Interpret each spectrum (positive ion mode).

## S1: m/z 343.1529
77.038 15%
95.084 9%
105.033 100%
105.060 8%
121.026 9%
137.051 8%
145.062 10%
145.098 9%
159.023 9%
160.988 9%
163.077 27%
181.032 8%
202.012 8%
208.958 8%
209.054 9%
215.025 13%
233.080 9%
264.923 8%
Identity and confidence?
[M+H]+ of C20H22O5; a weak lead is Di(propylene glycol) dibenzoate, CC(COCC(C)OC(=O)c1ccccc1)OC(=O)c1ccccc1 or something close to it. Confidence 0.65. Elutes at 337 s.
Annotated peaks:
  77.038 = C6H5+
  95.084 = C7H11+
  105.033 = C7H5O+
  233.080 = C13H13O4+ (C7H10O lost)
Possible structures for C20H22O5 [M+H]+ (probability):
  41% Di(propylene glycol) dibenzoate, CC(COCC(C)OC(=O)c1ccccc1)OC(=O)c1ccccc1
  12% 3-(3-benzoyloxypropoxy)propyl benzoate, O=C(OCCCOCCCOC(=O)c1ccccc1)c1ccccc1
  12% 2-(2-benzoyloxypropoxy)propyl benzoate, CC(COC(=O)c1ccccc1)OCC(C)OC(=O)c1ccccc1
  11% 3-(2-benzoyloxypropoxy)propyl benzoate, CC(COCCCOC(=O)c1ccccc1)OC(=O)c1ccccc1
  24% none of these

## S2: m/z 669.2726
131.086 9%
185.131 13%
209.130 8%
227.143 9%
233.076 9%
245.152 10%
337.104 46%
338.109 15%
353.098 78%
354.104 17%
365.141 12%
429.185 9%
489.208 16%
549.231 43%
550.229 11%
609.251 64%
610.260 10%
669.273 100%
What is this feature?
Tentative composition C30H46NaO15+. Confidence 0.69. Elutes at 341 s.
Annotated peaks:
  227.143 = C16H19O+
  245.152 = C16H21O2+
  489.208 = C24H34NaO9+ (C6H12O6 lost)
  669.273 = C30H46NaO15+ (precursor)

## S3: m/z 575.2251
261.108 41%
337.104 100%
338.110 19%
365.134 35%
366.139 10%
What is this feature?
Tentative composition C31H36NaO9+. Confidence 0.60. Elutes at 347 s.
Annotated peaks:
  261.108 = C13H18NaO4+
  337.104 = C18H18NaO5+
  365.134 = C20H22NaO5+

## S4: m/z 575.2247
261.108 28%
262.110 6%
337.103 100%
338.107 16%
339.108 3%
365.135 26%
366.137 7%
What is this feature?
Tentative composition C31H36NaO9+. Confidence 0.60. Elutes at 316 s.
Annotated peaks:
  261.108 = C13H18NaO4+
  337.103 = C18H18NaO5+

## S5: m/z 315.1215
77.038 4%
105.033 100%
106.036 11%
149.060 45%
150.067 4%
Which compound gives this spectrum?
Tentatively Diethylene glycol dibenzoate, O=C(OCCOCCOC(=O)c1ccccc1)c1ccccc1 (C18H18O5, [M+H]+). This scan alone may not settle the call. Confidence 0.68. Elutes at 333 s.
Annotated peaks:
  77.038 = C6H5+
  105.033 = C7H5O+
Possible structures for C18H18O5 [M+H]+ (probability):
  68% Diethylene glycol dibenzoate, O=C(OCCOCCOC(=O)c1ccccc1)c1ccccc1
  32% none of these

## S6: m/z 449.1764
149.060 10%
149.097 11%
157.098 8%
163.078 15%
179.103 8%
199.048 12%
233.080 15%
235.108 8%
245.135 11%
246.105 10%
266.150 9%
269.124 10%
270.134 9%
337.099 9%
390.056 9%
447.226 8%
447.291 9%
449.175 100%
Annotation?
Tentative composition C21H30NaO9+. This scan alone may not settle the call. Elutes at 316 s.

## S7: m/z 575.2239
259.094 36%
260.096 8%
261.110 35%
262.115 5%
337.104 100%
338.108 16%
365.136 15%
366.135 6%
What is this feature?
Tentative composition C31H36NaO9+. Confidence 0.60. Elutes at 308 s.
Annotated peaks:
  259.094 = C13H16NaO4+
  261.110 = C13H18NaO4+
  337.104 = C18H18NaO5+

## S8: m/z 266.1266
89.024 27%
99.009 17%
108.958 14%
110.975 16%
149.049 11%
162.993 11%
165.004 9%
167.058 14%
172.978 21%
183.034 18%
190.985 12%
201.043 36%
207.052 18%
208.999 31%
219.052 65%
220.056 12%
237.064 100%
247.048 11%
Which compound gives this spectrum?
Probably not a sample metabolite as such: calcium adduct ion, CaC9H24NO5+. Confidence 0.67. Elutes at 343 s.

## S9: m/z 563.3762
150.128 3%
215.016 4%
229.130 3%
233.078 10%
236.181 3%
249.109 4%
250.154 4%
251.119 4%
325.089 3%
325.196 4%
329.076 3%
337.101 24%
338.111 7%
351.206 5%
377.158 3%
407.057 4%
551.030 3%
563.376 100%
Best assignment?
Low-mass fragments fit 150.128 C10H16N+. Elutes at 314 s.

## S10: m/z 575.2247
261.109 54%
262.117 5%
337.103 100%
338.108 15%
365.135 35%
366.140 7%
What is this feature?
Ion C31H36NaO9+, likely [M+Na]+ of C31H36O9; structure open. Confidence 0.78. Elutes at 315 s.
Annotated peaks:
  261.109 = C13H18NaO4+
  337.103 = C18H18NaO5+
  365.135 = C20H22NaO5+

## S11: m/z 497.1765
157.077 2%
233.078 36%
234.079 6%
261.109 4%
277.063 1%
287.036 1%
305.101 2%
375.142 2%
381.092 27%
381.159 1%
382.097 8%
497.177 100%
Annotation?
Ion C25H30NaO9+, likely [M+Na]+ of C25H30O9; structure open. Confidence 0.90. Elutes at 357 s.
Annotated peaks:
  233.078 = C11H14NaO4+
  261.109 = C13H18NaO4+
  287.036 = C9H12NaO9+
  305.101 = C16H17O6+ (C9H13NaO3 lost)
  381.092 = C19H18NaO7+ (C6H12O2 lost)
  497.177 = C25H30NaO9+ (precursor)

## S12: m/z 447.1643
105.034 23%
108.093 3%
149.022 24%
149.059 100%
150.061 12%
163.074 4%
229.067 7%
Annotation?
Tentative composition C23H27O9+. Another ion of the same compound would help confirm this. Confidence 0.85. Elutes at 326 s.
Annotated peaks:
  149.059 = C9H9O2+
  163.074 = C10H11O2+

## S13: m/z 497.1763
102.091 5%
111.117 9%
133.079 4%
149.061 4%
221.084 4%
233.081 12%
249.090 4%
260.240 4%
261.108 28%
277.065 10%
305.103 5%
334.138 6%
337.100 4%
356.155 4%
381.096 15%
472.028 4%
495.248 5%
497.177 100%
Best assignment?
Tentative composition C25H30NaO9+. This scan alone may not settle the call. Elutes at 350 s.

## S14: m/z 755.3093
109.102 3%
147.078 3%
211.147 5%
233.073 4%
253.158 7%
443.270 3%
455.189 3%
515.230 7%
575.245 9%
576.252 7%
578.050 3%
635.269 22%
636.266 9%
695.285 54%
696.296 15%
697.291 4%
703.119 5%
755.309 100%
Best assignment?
Tentative composition C34H52NaO17+. This scan alone may not settle the call. Confidence 0.80. Elutes at 344 s.
Annotated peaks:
  147.078 = C8H12NaO+
  211.147 = C16H19+
  253.158 = C18H21O+
  575.245 = C28H40NaO11+ (C6H12O6 lost)
  576.252 = C28H41NaO11+•
  695.285 = C32H48NaO15+ (C2H4O2 lost)
  755.309 = C34H52NaO17+ (precursor)

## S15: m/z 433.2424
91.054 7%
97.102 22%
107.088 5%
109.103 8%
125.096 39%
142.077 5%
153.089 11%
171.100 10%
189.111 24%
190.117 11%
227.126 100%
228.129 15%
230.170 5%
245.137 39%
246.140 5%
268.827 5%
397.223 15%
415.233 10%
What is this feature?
Tentative composition C21H37O9+. This scan alone may not settle the call. Elutes at 312 s.

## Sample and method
Organism: Homo sapiens
MS platform: maXis
Study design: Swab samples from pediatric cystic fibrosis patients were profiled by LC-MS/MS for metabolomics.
Method: maXis LC-MS/MS
Clinical group: pediatric cystic fibrosis
Data set: Pediatric CF samples
